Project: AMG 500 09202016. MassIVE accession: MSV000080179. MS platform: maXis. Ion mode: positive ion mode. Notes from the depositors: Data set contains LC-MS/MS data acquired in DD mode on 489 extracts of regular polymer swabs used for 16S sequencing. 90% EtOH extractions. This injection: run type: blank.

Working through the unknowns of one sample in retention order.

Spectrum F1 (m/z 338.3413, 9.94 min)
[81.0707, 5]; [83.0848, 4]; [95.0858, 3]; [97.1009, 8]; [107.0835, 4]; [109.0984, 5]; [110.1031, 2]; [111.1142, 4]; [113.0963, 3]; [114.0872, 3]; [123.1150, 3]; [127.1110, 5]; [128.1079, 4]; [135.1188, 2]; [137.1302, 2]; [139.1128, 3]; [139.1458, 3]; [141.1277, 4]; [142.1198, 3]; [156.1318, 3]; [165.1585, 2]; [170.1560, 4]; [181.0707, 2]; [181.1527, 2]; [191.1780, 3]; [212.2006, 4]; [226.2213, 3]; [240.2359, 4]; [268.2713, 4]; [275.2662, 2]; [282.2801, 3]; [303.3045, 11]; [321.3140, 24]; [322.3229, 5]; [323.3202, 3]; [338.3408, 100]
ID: Probably FA 22:1 amide, C22H43NO, as [M+H]+. (p = 0.90).
Peak assignments: 81.0707 = C6H9+; 83.0848 = C6H11+; 95.0858 = C7H11+; 97.1009 = C7H13+; 113.0963 = C7H13O+; 127.1110 = C8H15O+; 141.1277 = C9H17O+; 212.2006 = C13H26NO+; 282.2801 = C18H36NO+ loss of C4H8; 303.3045 = C22H39+ loss of H2O + NH3; 321.3140 = C22H41O+ loss of NH3; 338.3408 = C22H44NO+ (precursor)

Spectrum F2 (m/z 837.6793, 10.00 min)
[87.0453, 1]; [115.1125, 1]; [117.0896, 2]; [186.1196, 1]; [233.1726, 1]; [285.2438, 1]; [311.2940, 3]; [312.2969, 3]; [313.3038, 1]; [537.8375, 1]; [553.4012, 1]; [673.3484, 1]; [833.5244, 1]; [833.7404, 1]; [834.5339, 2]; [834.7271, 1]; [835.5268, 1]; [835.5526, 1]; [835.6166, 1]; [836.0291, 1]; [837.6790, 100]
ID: Tentative composition C48H94NaO9+. Another ion of the same compound would help confirm this.

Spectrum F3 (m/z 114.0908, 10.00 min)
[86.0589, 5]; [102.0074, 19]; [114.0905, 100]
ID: Tentative composition C6H12NO+. May be an in-source fragment.

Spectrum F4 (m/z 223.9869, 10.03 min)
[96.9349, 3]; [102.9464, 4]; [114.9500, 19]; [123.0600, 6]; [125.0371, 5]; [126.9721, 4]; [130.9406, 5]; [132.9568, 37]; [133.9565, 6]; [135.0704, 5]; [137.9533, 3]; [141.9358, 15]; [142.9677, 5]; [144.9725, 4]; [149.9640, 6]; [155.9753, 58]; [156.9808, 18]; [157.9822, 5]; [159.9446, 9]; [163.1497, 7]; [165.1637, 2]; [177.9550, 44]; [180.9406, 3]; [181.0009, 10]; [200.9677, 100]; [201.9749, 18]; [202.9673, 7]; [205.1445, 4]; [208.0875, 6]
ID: Likely inorganic or metal-containing ion. (p = 0.80)

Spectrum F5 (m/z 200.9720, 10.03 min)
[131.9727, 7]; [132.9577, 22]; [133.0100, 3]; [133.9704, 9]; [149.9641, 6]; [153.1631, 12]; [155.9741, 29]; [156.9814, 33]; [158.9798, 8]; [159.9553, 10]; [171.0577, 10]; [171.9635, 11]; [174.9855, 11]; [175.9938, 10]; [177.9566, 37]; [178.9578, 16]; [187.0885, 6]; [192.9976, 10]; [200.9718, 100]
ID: Tentative composition C9H3ClNaO2+. This scan alone may not settle the call.

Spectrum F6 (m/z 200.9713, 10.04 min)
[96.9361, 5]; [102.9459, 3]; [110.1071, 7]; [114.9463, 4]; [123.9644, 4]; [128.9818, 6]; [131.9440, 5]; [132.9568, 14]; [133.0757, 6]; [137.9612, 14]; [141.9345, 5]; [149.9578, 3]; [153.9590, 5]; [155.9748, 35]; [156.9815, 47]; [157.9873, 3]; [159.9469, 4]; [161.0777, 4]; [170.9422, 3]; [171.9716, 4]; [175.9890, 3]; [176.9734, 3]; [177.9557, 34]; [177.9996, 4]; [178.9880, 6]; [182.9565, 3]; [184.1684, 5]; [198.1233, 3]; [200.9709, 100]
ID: Likely inorganic or metal-containing ion. (p = 0.80)

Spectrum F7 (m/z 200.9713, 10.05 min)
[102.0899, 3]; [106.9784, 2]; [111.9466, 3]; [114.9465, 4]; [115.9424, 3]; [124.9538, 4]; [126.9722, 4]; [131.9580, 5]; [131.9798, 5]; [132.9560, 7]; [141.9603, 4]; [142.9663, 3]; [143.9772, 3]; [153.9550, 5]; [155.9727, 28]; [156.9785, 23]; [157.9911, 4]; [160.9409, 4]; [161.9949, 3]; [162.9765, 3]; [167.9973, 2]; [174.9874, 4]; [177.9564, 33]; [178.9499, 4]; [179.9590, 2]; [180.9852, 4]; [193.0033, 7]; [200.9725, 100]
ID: Tentative composition C9H3ClNaO2+. This scan alone may not settle the call.

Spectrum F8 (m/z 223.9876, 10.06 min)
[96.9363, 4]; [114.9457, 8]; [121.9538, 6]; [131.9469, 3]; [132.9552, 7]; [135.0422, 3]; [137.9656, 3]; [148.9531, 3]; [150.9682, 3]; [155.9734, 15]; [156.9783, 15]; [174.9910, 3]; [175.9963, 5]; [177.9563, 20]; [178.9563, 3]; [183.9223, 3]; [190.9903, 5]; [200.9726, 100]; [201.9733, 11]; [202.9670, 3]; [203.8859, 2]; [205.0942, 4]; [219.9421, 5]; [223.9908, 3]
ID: Likely inorganic or metal-containing ion. (p = 0.80)

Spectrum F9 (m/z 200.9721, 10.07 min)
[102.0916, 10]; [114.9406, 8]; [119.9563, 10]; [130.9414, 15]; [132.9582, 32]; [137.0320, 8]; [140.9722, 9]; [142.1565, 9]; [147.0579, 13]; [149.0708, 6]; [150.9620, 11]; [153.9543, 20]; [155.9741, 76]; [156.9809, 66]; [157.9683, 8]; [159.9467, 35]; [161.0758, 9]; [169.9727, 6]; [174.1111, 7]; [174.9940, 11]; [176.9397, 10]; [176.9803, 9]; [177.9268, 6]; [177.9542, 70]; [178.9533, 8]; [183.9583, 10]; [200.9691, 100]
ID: Likely inorganic or metal-containing ion. (p = 0.80)

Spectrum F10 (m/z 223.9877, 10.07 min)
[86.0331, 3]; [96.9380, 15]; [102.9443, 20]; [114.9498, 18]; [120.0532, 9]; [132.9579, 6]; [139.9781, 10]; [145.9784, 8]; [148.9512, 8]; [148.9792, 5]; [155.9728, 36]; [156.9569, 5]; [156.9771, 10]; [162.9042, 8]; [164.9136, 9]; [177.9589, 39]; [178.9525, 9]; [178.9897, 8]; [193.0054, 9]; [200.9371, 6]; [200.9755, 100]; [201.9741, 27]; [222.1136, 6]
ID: Likely inorganic or metal-containing ion. This scan alone may not settle the call. (p = 0.78)

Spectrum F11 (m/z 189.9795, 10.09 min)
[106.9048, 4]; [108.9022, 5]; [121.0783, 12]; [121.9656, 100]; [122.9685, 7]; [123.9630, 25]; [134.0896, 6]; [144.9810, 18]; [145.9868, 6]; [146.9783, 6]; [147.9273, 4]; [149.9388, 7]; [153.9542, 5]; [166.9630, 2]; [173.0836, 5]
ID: Likely inorganic or metal-containing ion. (p = 0.80)

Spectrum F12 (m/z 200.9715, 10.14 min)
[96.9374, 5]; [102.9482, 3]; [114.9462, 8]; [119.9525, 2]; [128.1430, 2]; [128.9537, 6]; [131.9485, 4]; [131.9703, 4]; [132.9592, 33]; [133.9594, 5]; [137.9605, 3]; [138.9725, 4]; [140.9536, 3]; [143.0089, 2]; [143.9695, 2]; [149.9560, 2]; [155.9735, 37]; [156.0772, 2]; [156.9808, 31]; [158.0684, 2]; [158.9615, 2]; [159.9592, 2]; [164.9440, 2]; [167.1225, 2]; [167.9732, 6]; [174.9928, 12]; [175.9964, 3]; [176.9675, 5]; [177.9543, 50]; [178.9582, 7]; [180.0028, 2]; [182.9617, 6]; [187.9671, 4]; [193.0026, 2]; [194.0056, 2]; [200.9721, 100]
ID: Likely inorganic or metal-containing ion. (p = 0.80)

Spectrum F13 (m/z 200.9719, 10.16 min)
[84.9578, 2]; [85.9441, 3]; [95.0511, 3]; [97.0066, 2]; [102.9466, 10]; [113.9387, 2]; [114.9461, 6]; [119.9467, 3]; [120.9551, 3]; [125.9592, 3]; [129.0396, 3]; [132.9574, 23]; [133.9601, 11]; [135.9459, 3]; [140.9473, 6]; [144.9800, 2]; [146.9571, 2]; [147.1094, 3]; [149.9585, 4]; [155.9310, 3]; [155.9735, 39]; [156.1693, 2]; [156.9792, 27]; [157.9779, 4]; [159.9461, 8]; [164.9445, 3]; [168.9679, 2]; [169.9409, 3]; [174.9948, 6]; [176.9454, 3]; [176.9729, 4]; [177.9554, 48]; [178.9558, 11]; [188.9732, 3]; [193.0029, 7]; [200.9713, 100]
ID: Likely inorganic or metal-containing ion. (p = 0.80)

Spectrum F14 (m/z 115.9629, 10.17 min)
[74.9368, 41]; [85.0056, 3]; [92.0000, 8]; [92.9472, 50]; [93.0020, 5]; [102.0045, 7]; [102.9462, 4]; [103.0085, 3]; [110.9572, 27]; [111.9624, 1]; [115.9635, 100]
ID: Likely inorganic or metal-containing ion. (p = 0.80)

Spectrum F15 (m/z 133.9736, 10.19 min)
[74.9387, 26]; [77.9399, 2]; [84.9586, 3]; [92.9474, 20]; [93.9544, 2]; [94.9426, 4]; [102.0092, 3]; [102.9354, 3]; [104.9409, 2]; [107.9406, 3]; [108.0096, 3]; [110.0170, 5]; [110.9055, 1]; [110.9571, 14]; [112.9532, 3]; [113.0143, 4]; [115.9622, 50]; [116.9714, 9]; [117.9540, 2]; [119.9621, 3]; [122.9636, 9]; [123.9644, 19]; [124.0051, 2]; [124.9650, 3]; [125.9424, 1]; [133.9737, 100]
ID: Likely inorganic or metal-containing ion. (p = 0.80)
